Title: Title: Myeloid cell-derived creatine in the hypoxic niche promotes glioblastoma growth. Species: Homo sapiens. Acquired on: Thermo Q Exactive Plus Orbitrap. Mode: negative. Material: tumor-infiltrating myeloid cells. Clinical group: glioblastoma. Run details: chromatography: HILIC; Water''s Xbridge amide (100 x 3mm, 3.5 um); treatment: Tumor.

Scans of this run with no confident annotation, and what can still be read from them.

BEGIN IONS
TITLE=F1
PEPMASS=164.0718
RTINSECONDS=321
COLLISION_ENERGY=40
64.9702 16
72.0096 19 C2H2NO2- (loss of C7H8)
78.9191 25
80.9653 45
121.0293 28 C7H5O2- (loss of C2H5N)
147.0452 100 C9H7O2- (loss of NH3)
164.0717 35 C9H10NO2- precursor
END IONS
Likely Phenylalanine, NC(Cc1ccccc1)C(=O)O or a close isomer (C9H11NO2, [M-H]-). Confidence 0.84.
Chance of each structure for C9H11NO2 [M-H]-: Phenylalanine, NC(Cc1ccccc1)C(=O)O 45% | none of these 55%

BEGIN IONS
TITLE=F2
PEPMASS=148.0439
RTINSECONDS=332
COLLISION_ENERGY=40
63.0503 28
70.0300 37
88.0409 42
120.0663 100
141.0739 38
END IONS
Ion formula C5H10NO2S-; adduct and structure open. A better scan would help confirm this. Some main peaks are unassigned, so the spectrum may be mixed. The spectrum may be mixed.

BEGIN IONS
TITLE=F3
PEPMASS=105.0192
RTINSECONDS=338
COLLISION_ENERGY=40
59.0137 100 C2H3O2- (loss of CH2O2)
62.0571 33
105.0190 79 C3H5O4- precursor
END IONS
Tentative composition C3H5O4-. Confidence 0.80.

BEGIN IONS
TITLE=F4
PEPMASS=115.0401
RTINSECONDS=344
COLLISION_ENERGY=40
59.0135 77 C2H3O2- (loss of C3H4O)
71.0137 58 C3H3O2- (loss of C2H4O)
71.0504 76 C4H7O- (loss of CO2)
74.8893 31
75.0070 29
115.0399 100 C5H7O3- precursor
END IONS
C5H7O3-; most likely C5H8O3 as [M-H]-. No structure assigned. Confidence 0.90.
Chance of each structure for C5H8O3 [M-H]-: 5-oxopentanoate, O=CCCCC(=O)O 30% | dimethyloxirane-2-carboxylic acid, CC1(C)OC1C(=O)O 12% | 5-hydroxypent-4-enoic acid, O=C(O)CCC=CO (in silico) 4% | none of these 54%

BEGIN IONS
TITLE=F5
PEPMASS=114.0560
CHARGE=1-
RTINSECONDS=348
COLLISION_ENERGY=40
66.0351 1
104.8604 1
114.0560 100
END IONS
Ion formula C5H8NO2-; adduct and structure open. A better scan would help confirm this.

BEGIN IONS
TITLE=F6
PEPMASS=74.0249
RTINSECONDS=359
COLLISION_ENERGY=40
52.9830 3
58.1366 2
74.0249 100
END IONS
Tentative composition C2H4NO2-. Possibly formed in the source.

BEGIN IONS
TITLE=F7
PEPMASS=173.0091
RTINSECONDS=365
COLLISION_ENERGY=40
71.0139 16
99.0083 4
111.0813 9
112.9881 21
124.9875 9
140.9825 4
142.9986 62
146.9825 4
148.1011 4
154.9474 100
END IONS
Ion formula C6H5O6-; adduct and structure open. Some main peaks are unassigned, so the spectrum may be mixed. The spectrum may be mixed.

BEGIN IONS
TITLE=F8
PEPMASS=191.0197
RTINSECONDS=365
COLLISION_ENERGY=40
53.9179 7
59.0137 100 C2H3O2- (loss of C4H4O5)
71.0139 9 C3H3O2- (loss of C3H4O5)
112.9878 25 C4HO4- (loss of C2H6O3)
119.9780 7
END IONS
C6H7O7-; most likely C6H8O7 as [M-H]-. No structure assigned. Confidence 0.81. The spectrum may be mixed.
Chance of each structure for C6H8O7 [M-H]-: O=C(O)C(=O)C(=O)C(O)C(O)CO 30% | 5-dehydro-4-deoxy-glucaric acid, O=C(O)C(=O)CC(O)C(O)C(=O)O 10% | 2,5-didehydro-gluconic acid, O=C(O)C(=O)C(O)C(O)C(=O)CO 9% | none of these 51%

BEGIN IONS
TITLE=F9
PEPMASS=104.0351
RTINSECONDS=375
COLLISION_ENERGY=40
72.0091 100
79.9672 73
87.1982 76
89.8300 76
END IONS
Ion formula C3H6NO3-; adduct and structure open. A better scan would help confirm this. Some main peaks are unassigned, so the spectrum may be mixed.

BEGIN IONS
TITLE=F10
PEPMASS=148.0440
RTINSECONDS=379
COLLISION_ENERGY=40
62.9692 24
70.0297 65 C3H4NO- (loss of C2H6OS)
86.0247 38 C3H4NO2- (loss of C2H6S)
88.0408 58 C3H6NO2- (loss of C2H4S)
102.1298 27
120.0666 100
END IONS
Ion formula C5H10NO2S-; adduct and structure open. Confidence 0.92.

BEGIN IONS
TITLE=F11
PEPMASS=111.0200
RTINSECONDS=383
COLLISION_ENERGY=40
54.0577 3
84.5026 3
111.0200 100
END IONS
Tentative composition C4H3N2O2-. A better scan would help confirm this.

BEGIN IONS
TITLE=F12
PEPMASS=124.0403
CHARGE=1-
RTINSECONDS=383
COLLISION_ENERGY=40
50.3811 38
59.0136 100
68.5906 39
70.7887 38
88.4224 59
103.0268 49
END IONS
Ion formula C6H6NO2-; adduct and structure open. A better scan would help confirm this. Some main peaks are unassigned, so the spectrum may be mixed.

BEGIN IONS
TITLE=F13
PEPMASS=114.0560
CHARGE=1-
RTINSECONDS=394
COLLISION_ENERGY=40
66.0348 2 C4H4N- (loss of CH4O2)
97.9446 1
114.0560 100 C5H8NO2- precursor
END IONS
C5H8NO2-; most likely C5H9NO2 as [M-H]-. No structure assigned. A better scan would help confirm this. Confidence 0.84.
Chance of each structure for C5H9NO2 [M-H]-: N-Methyldiacetamide, CC(=O)N(C)C(C)=O 12% | 2-(prop-1-en-2-ylamino)acetic acid, C=C(C)NCC(=O)O 8% | N-hydroxy-N-prop-1-en-2-ylacetamide, C=C(C)N(O)C(C)=O 3% | N-(2-oxopropyl)acetamide, CC(=O)CNC(C)=O 3% | none of these 74%

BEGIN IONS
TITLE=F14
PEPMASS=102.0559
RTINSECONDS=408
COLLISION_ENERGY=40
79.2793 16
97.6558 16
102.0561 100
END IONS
Ion formula C4H8NO2-; adduct and structure open. A better scan would help confirm this. The spectrum may be mixed.

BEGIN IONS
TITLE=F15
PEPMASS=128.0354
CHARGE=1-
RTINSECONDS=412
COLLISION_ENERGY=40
58.0296 11 C2H4NO- (loss of C3H2O2)
74.0250 5 C2H4NO2- (loss of C3H2O)
86.0616 9
87.0451 5
88.0407 100
92.0347 13
112.0408 8
END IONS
Tentative composition C5H6NO3-. Confidence 0.51.
